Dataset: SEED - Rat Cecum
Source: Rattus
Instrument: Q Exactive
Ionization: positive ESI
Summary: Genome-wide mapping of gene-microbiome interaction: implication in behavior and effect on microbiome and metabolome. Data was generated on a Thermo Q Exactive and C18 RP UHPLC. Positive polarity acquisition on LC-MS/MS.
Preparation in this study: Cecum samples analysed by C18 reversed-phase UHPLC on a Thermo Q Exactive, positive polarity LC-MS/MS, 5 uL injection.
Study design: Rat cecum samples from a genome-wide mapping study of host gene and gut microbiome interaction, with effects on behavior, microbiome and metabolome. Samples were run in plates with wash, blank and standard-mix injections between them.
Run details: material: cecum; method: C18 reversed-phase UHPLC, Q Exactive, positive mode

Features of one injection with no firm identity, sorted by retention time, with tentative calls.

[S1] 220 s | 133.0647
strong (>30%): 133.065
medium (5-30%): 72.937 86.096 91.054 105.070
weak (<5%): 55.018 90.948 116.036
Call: Neutral losses: CO to 105.070, C2H2O to 91.054. Fragments with one fitting formula: 105.070 C8H9+, 91.054 C7H7+, 86.096 C5H12N+, 55.018 C3H3O+. Often a marker: 91.054 (benzyl or tropylium), 86.096 (leucine or isoleucine immonium); isomers are possible. Formula: undetermined. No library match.

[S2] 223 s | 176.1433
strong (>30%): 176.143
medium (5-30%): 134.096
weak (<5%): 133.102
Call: The ion is C12H18N+. This scan alone may not settle the call.
Peak assignments: 133.102 C10H13+; 134.096 C9H12N+; 176.143 precursor

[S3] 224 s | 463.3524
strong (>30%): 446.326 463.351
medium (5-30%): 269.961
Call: The ion is C27H47N2O4+. This scan alone may not settle the call.
Peak assignments: 446.326 C27H44NO4+; 463.351 precursor

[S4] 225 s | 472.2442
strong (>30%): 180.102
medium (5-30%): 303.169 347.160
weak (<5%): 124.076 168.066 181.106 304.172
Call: Candidate ion formulas, none certain: C25H34N3O6+ (73% of fragment height). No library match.

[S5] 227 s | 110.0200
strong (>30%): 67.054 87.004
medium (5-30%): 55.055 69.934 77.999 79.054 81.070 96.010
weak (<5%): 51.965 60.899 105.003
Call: Likely magnesium adduct ion: MgC2H4N3O+. This scan alone may not settle the call.

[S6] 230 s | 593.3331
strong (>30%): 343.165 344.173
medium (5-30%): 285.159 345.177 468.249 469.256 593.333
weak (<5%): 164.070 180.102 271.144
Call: Likely formula C33H44N4O6 ([M+H]+, ion C33H45N4O6+).
Ranked candidates for C33H44N4O6 [M+H]+: CCC1=C(C)C(Cc2[nH]c(C=C3N=C(CC4NC(=O)C(C)C4CC)C(C)=C3CCC(=O)O)c(CCC(=O)O)c2C)NC1=O (in silico): 16%; something else: 84%
Peak assignments: 285.159 C17H21N2O2+; 343.165 C19H23N2O4+; 344.173 C19H24N2O4+•; 468.249 C26H34N3O5+; 593.333 precursor

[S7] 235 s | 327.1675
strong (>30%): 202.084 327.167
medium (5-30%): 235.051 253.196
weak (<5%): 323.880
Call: Ion formula probably C17H24N2NaO3+.
Peak assignments: 202.084 C10H13NNaO2+; 327.167 precursor

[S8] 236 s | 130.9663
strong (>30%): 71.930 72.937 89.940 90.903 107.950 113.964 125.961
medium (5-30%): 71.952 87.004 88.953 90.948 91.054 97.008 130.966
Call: Reads as inorganic or metal-containing ion.
